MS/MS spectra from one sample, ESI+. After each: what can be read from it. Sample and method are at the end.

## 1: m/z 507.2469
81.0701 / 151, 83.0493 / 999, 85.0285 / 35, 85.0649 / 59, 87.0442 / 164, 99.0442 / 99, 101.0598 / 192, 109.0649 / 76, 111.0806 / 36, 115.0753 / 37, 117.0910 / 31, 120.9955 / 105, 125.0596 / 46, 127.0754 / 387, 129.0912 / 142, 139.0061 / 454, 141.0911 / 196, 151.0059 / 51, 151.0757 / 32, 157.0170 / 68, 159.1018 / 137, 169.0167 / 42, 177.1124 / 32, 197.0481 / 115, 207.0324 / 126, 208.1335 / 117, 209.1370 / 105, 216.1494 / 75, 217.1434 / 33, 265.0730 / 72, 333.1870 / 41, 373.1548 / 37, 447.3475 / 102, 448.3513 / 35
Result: Low-mass fragments fit 159.1018 C8H15O3+, 141.0911 C8H13O2+, 129.0912 C7H13O2+, 127.0754 C7H11O2+, 109.0649 C7H9O+, 101.0598 C5H9O2+, 99.0442 C5H7O2+, 87.0442 C4H7O2+, 85.0649 C5H9O+, 83.0493 C5H7O+, 81.0701 C6H9+. It comes off at 4.4 min.

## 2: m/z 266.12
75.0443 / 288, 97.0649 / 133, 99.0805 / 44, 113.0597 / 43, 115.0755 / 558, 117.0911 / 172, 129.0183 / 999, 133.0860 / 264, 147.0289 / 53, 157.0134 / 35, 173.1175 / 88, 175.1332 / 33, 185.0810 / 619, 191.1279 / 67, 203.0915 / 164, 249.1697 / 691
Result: Low-mass fragments fit 115.0755 C6H11O2+, 97.0649 C6H9O+, 75.0443 C3H7O2+. It comes off at 4.5 min.

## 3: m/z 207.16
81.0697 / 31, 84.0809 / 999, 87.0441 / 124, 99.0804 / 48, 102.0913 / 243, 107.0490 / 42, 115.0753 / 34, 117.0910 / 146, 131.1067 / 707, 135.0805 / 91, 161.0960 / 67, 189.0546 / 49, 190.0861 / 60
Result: Low-mass fragments fit 135.0805 C9H11O+, 131.1067 C7H15O2+, 117.0910 C6H13O2+, 84.0809 C5H10N+. It comes off at 4.6 min.

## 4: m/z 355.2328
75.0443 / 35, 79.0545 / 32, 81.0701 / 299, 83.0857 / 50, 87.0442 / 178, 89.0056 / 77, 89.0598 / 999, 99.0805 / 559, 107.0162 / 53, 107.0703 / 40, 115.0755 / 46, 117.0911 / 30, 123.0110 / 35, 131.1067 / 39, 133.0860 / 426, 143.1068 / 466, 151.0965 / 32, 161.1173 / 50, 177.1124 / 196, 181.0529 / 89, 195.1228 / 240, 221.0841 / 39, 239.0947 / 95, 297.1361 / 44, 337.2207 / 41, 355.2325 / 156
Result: Low-mass fragments fit 161.1173 C8H17O3+, 143.1068 C8H15O2+, 133.0860 C6H13O3+, 99.0805 C6H11O+, 89.0598 C4H9O2+, 87.0442 C4H7O2+, 81.0701 C6H9+. It comes off at 4.5 min.

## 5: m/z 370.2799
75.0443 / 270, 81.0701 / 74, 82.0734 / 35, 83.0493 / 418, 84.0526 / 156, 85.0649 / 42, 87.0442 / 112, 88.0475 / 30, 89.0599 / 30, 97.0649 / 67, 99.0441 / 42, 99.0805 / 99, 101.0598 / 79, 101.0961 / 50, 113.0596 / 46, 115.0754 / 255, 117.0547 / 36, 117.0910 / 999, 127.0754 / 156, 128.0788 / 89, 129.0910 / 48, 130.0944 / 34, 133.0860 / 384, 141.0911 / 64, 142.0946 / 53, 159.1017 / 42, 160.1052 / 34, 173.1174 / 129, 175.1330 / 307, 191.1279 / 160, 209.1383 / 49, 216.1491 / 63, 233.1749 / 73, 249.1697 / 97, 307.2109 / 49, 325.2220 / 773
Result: Low-mass fragments fit 141.0911 C8H13O2+, 133.0860 C6H13O3+, 127.0754 C7H11O2+, 117.0910 C6H13O2+, 115.0754 C6H11O2+, 101.0961 C6H13O+, 101.0598 C5H9O2+, 99.0805 C6H11O+, 97.0649 C6H9O+, 87.0442 C4H7O2+, 83.0493 C5H7O+, 81.0701 C6H9+, 75.0443 C3H7O2+. It comes off at 4.6 min.

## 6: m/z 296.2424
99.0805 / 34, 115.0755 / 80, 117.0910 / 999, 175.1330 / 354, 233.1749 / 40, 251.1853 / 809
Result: Unassigned. It comes off at 4.6 min.

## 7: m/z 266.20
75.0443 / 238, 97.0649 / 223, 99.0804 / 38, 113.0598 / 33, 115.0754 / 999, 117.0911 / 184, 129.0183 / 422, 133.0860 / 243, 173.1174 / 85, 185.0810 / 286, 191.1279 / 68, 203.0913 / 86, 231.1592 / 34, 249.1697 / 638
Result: Not annotated. It comes off at 4.5 min.

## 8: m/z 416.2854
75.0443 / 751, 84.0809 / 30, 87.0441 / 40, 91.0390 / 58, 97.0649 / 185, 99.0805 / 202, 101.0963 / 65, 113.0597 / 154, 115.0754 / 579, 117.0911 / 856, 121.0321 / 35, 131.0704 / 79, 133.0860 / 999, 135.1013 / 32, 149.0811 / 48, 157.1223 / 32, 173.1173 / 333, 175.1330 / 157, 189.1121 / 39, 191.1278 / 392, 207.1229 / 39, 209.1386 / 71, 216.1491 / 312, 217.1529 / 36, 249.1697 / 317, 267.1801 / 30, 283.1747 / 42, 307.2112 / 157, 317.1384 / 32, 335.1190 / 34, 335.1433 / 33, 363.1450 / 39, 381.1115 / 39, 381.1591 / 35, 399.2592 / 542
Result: Low-mass fragments fit 173.1173 C9H17O3+, 133.0860 C6H13O3+, 131.0704 C6H11O3+, 117.0911 C6H13O2+, 115.0754 C6H11O2+, 113.0597 C6H9O2+, 101.0963 C6H13O+, 99.0805 C6H11O+, 97.0649 C6H9O+, 91.0390 C3H7O3+, 75.0443 C3H7O2+. It comes off at 4.6 min.

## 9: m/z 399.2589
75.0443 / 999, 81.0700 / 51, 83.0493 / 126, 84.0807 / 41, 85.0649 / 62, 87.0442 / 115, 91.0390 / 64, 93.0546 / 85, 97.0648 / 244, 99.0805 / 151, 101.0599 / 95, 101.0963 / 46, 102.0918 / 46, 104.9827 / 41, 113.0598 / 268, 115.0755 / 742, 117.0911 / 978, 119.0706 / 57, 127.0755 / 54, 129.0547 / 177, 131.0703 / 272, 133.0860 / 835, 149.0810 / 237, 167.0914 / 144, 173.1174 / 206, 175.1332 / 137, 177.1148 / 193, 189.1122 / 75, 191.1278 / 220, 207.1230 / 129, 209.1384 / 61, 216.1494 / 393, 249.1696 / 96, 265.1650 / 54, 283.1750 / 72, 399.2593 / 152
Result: Low-mass fragments fit 173.1174 C9H17O3+, 149.0810 C6H13O4+, 133.0860 C6H13O3+, 131.0703 C6H11O3+, 129.0547 C6H9O3+, 127.0755 C7H11O2+, 119.0706 C5H11O3+, 117.0911 C6H13O2+, 115.0755 C6H11O2+, 113.0598 C6H9O2+, 101.0599 C5H9O2+, 99.0805 C6H11O+, 97.0648 C6H9O+, 93.0546 C3H9O3+, 91.0390 C3H7O3+, 87.0442 C4H7O2+, 85.0649 C5H9O+, 83.0493 C5H7O+, 81.0700 C6H9+, 75.0443 C3H7O2+. It comes off at 4.6 min.

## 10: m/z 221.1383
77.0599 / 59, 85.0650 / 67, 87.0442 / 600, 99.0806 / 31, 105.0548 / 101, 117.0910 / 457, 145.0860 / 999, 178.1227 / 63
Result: Low-mass fragments fit 145.0860 C7H13O3+, 117.0910 C6H13O2+, 105.0548 C4H9O3+, 87.0442 C4H7O2+, 85.0650 C5H9O+, 77.0599 C3H9O2+. It comes off at 4.5 min.

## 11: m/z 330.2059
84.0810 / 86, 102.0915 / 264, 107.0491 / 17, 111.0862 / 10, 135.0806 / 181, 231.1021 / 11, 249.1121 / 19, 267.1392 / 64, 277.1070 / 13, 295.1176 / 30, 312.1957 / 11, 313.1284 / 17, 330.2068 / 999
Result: Low-mass fragments fit 135.0806 C9H11O+, 107.0491 C7H7O+, 102.0915 C5H12NO+, 84.0810 C5H10N+. It comes off at 4.5 min.

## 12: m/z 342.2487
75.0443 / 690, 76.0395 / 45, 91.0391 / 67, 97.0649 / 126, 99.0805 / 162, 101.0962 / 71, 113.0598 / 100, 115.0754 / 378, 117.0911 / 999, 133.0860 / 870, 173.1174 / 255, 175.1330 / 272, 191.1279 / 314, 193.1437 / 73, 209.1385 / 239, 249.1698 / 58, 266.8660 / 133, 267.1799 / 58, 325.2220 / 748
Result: Low-mass fragments fit 133.0860 C6H13O3+, 117.0911 C6H13O2+, 115.0754 C6H11O2+, 113.0598 C6H9O2+, 101.0962 C6H13O+, 99.0805 C6H11O+, 97.0649 C6H9O+, 91.0391 C3H7O3+, 75.0443 C3H7O2+. It comes off at 4.5 min.

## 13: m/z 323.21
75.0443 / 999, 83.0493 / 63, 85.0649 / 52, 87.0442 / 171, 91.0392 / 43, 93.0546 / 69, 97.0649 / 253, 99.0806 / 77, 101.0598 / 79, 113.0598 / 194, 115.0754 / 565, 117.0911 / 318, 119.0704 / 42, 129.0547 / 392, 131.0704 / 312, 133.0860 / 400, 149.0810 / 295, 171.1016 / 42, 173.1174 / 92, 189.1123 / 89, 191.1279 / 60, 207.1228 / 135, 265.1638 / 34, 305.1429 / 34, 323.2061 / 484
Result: Low-mass fragments fit 173.1174 C9H17O3+, 133.0860 C6H13O3+, 131.0704 C6H11O3+, 117.0911 C6H13O2+, 115.0754 C6H11O2+, 113.0598 C6H9O2+, 101.0598 C5H9O2+, 99.0806 C6H11O+, 97.0649 C6H9O+, 93.0546 C3H9O3+, 87.0442 C4H7O2+, 85.0649 C5H9O+, 83.0493 C5H7O+, 75.0443 C3H7O2+. It comes off at 4.6 min.

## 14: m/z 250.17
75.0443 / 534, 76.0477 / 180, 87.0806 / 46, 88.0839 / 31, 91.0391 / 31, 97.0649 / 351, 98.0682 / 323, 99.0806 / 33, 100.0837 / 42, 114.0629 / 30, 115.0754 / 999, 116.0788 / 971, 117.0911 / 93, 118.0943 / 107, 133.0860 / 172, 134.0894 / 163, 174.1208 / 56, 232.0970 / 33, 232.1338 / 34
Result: No annotation. It comes off at 4.5 min.

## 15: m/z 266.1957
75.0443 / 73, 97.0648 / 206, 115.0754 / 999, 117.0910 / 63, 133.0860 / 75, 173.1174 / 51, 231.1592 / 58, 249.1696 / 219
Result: Low-mass fragments fit 133.0860 C6H13O3+, 117.0910 C6H13O2+, 75.0443 C3H7O2+. It comes off at 4.6 min.

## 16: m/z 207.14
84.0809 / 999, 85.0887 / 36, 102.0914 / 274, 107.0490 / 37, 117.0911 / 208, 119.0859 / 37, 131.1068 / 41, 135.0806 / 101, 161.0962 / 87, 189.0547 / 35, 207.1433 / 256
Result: Low-mass fragments fit 135.0806 C9H11O+, 117.0911 C6H13O2+. It comes off at 4.5 min.

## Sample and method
Source given for the study: environmental samples
MS platform: Q Exactive
Preparation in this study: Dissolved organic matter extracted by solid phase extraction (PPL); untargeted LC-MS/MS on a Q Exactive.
Extract: solid phase extraction PPL
Setting: coral reef incubation experiment
Material: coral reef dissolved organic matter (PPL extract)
Data set: Coral reef DOM - REACTOME Hawaii 2017
